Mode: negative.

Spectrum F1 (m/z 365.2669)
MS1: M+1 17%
59.0137 (16, C2H3O2-), 109.3751 (3), 217.5656 (4), 283.2642 (100, C18H35O2- (loss of C2H3NaO2)), 365.2677 (20, C20H38NaO4- (precursor))
What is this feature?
Best ion formula, uncertain: C20H38NaO4-. This ion alone may not settle the call. Confidence 0.86. tR 343 s. CE 30.

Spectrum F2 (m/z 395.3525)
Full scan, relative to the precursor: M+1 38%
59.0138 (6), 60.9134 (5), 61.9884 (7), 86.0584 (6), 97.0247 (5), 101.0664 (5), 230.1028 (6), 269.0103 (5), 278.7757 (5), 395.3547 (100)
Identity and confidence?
Best ion formula, uncertain: C25H47O3-. A better scan would help confirm this. tR 343 s. CE 30.

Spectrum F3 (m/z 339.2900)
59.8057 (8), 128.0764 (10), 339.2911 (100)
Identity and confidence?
Best ion formula, uncertain: C21H39O3-. A better scan would help confirm this. The spectrum may be mixed. tR 343 s. CE 30.

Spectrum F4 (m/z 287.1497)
57.0345 (6, C3H5O-), 59.0138 (100, C2H3O2-), 70.9662 (5), 87.0087 (6, C3H3O3-), 129.0556 (6, C6H9O3-), 162.9862 (6), 197.0837 (5), 203.9747 (9), 227.9746 (12)
Which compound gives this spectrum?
Best ion formula, uncertain: C14H23O6-. Confidence 0.57. The spectrum may be mixed. tR 343 s. CE 30.

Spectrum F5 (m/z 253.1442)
151.0766 (15, C9H11O2-), 209.1547 (100, C13H21O2- (loss of CO2))
Identity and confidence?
Ion formula C14H21O4-; adduct and structure open. Confidence 0.98. The spectrum may be mixed. tR 343 s. CE 30.
Structure candidates for C14H22O4 [M-H]-, most likely first: C=C1C(=O)OC(CCCCCCCC)C1C(=O)O 0.09; none of these 0.91

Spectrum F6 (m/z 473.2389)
59.0139 (100, C2H3O2-), 87.0087 (23, C3H3O3-), 132.9680 (24), 201.8738 (28), 271.0249 (22)
What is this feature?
Best ion formula, uncertain: C23H37O10-. A better scan would help confirm this. Confidence 0.83. The spectrum may be mixed. tR 343 s. CE 30.

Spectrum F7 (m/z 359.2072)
58.9394 (13), 59.0138 (100, C2H3O2-), 80.2819 (14), 80.6798 (10), 110.3598 (11)
Annotation?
Ion formula C18H31O7-; adduct and structure open. A better scan would help confirm this. Confidence 0.95. The spectrum may be mixed. tR 344 s. CE 30.

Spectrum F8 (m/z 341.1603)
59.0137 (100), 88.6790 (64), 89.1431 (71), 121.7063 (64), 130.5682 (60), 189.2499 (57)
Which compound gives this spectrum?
Ion formula C17H25O7-; adduct and structure open. A better scan would help confirm this. Much of the strong signal is not assigned to this ion. The spectrum may be mixed. tR 344 s. CE 30.

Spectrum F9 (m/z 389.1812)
59.0138 (100, C2H3O2-), 73.0297 (6, C3H5O2-), 87.0090 (13, C3H3O3-), 128.3731 (6), 209.2766 (6)
Which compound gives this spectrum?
Ion formula C18H29O9-; adduct and structure open. Confidence 0.97. The spectrum may be mixed. tR 344 s. CE 30.

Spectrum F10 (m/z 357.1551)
59.0139 (100, C2H3O2-), 87.0088 (63, C3H3O3-), 110.9185 (29), 119.1501 (32), 310.3200 (28)
What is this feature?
Best ion formula, uncertain: C17H25O8-. Confidence 0.89. The spectrum may be mixed. tR 345 s. CE 30.

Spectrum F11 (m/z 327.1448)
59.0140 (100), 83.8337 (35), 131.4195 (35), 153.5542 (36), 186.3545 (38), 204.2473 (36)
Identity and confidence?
Best ion formula, uncertain: C16H23O7-. A better scan would help confirm this. The spectrum may be mixed. tR 345 s. CE 30.

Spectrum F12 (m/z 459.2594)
59.0138 (100, C2H3O2-), 141.1522 (19), 195.2289 (21), 283.2601 (24), 448.2919 (21)
What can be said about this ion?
Best ion formula, uncertain: C23H39O9-. This ion alone may not settle the call. Confidence 0.82. The spectrum may be mixed. tR 345 s. CE 30.

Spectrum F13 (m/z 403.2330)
59.0137 (100, C2H3O2-), 97.0659 (22, C6H9O-), 113.0609 (18, C6H9O2-), 117.1045 (16), 141.0841 (14), 191.0398 (16), 208.1710 (16), 232.1186 (16)
What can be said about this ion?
Ion formula C20H35O8-; adduct and structure open. A better scan would help confirm this. Confidence 0.92. The spectrum may be mixed. tR 345 s. CE 30.

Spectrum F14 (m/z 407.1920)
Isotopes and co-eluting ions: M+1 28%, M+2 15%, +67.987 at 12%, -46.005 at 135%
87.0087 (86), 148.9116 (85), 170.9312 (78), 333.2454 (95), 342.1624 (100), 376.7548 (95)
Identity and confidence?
Best ion formula, uncertain: C18H31O10-. A better scan would help confirm this. Much of the strong signal is not assigned to this ion. tR 345 s. CE 30.

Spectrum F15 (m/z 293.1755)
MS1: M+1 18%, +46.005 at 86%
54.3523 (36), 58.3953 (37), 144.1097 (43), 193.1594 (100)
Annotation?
Ion formula C17H25O4-; adduct and structure open. A better scan would help confirm this. Much of the strong signal is not assigned to this ion. tR 345 s. CE 30.

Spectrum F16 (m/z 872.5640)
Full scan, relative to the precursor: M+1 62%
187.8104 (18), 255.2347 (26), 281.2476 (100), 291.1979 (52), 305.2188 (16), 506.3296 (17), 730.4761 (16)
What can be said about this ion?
Best ion formula, uncertain: C46H83NO12P-. A better scan would help confirm this. tR 345 s. CE 30.

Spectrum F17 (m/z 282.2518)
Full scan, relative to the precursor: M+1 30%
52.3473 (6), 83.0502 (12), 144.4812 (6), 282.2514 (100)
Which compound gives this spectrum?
Best ion formula, uncertain: C18H33O2-. The selected precursor is its M+1 isotope peak. tR 346 s. CE 30.

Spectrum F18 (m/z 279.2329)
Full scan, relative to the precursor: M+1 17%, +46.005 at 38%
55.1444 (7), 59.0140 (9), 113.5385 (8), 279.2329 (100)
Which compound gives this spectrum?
Best ion formula, uncertain: C18H31O2-. A better scan would help confirm this. tR 346 s. CE 30.

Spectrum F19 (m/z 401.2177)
50.9392 (19), 59.0136 (100, C2H3O2-), 73.0296 (19, C3H5O2-), 87.8331 (18), 106.4729 (19)
What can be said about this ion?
Ion formula C20H33O8-; adduct and structure open. Confidence 1.00. The spectrum may be mixed. tR 346 s. CE 30.

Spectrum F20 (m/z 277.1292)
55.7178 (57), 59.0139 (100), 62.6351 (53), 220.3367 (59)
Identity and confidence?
Ion formula C12H21O7-; adduct and structure open. A better scan would help confirm this. The spectrum may be mixed. tR 346 s. CE 30.

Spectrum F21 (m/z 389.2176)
58.7547 (7), 59.0138 (100, C2H3O2-), 67.4275 (7), 87.0088 (9, C3H3O3-), 102.1557 (7), 208.7361 (7)
What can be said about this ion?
Ion formula C19H33O8-; adduct and structure open. Confidence 0.95. The spectrum may be mixed. tR 346 s. CE 30.

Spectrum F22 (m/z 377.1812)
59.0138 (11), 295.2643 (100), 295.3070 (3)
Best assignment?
Ion formula C17H29O9-; adduct and structure open. A better scan would help confirm this. Much of the strong signal is not assigned to this ion. The spectrum may be mixed. tR 347 s. CE 30.

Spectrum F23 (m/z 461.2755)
52.0323 (13), 57.0347 (20, C3H5O-), 59.0139 (100, C2H3O2-), 61.9884 (21), 99.0452 (19, C5H7O2-), 113.0609 (18, C6H9O2-)
What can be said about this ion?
Best ion formula, uncertain: C23H41O9-. This ion alone may not settle the call. Confidence 0.52. The spectrum may be mixed. tR 347 s. CE 30.

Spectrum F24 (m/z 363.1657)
59.0139 (100, C2H3O2-), 283.1476 (28), 295.2677 (35), 355.6947 (32)
Annotation?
Ion formula C16H27O9-; adduct and structure open. A better scan would help confirm this. Confidence 0.92. The spectrum may be mixed. tR 347 s. CE 30.

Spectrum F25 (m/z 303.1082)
57.9293 (21), 59.0136 (100, C2H3O2-), 69.9411 (19), 70.9725 (21), 87.0086 (44, C3H3O3-), 117.8801 (20), 137.9482 (21), 178.8618 (20), 303.1095 (30, C13H19O8- (precursor))
What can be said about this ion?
Ion formula C13H19O8-; adduct and structure open. A better scan would help confirm this. Confidence 0.91. The spectrum may be mixed. tR 347 s. CE 30.

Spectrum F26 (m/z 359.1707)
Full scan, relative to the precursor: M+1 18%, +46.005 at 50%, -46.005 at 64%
59.0138 (100, C2H3O2-), 83.5550 (12), 87.0088 (27, C3H3O3-), 102.3174 (14), 134.9997 (12)
Annotation?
Ion formula C17H27O8-; adduct and structure open. Confidence 0.91. tR 347 s. CE 30.

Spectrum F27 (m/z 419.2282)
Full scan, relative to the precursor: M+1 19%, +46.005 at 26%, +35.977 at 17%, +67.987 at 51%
59.0138 (100, C2H3O2-), 99.0450 (31, C5H7O2-), 113.0609 (28, C6H9O2-), 159.7772 (26), 173.4687 (28)
What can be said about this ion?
Best ion formula, uncertain: C20H35O9-. Confidence 0.53. tR 348 s. CE 30.

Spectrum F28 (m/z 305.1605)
59.0138 (100, C2H3O2-), 113.0612 (46, C6H9O2-), 141.0170 (71)
Best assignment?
Ion formula C14H25O7-; adduct and structure open. This ion alone may not settle the call. Confidence 0.94. The spectrum may be mixed. tR 348 s. CE 30.

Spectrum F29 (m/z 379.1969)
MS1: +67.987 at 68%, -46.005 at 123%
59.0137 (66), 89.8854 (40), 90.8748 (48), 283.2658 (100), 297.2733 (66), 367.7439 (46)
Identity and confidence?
Best ion formula, uncertain: C17H31O9-. This ion alone may not settle the call. Much of the strong signal is not assigned to this ion. tR 348 s. CE 30.

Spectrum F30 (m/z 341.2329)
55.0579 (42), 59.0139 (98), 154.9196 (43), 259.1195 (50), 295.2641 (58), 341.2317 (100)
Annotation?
Best ion formula, uncertain: C19H33O5-. The spectrum may be mixed. tR 348 s. CE 30.

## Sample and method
Mass spectrometer: Thermo Orbitrap ID-X Tribrid
Preparation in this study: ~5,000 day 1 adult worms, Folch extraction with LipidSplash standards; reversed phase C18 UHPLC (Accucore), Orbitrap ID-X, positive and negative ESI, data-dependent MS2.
Method: negative mode lipidomics, C18
Run type: pooled QC
Sample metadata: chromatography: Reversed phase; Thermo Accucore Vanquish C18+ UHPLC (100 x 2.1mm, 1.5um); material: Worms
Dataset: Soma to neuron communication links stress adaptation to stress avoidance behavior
